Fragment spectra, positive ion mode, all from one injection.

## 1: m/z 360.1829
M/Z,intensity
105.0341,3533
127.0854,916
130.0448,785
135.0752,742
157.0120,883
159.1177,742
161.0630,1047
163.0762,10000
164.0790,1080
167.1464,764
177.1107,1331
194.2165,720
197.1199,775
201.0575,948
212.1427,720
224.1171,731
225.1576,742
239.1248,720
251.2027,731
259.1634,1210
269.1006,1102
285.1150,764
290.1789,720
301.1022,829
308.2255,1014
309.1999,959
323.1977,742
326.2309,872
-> Composition C20H26NO5+; not identified further. This scan alone may not settle the call. RT 215 s.

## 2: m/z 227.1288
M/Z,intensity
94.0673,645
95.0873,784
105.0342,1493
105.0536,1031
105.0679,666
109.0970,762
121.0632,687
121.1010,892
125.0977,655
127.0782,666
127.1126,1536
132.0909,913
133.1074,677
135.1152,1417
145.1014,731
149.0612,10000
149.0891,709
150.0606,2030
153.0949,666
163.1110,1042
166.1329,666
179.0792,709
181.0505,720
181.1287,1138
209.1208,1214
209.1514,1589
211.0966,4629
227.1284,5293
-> Composition C12H19O4+; not identified further. This scan alone may not settle the call. RT 222 s.

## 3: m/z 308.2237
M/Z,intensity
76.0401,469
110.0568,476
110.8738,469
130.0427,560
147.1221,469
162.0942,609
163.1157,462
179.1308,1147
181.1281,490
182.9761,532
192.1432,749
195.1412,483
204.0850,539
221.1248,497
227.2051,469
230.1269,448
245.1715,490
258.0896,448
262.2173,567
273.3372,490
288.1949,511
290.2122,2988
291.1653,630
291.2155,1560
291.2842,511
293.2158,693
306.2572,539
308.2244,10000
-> Mass differences fit H2O to 290.2122, CH2O2 to 262.2173. No formula scored well. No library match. RT 225 s.

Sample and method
Source: Homo sapiens
Mass spectrometer: maXis
Preparation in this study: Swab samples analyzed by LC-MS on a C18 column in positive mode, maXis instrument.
Method: C18 column, positive mode, maXis
Material: skin swab, hand
Data set: Surferbiome London
Keywords: surferbiome, american gut
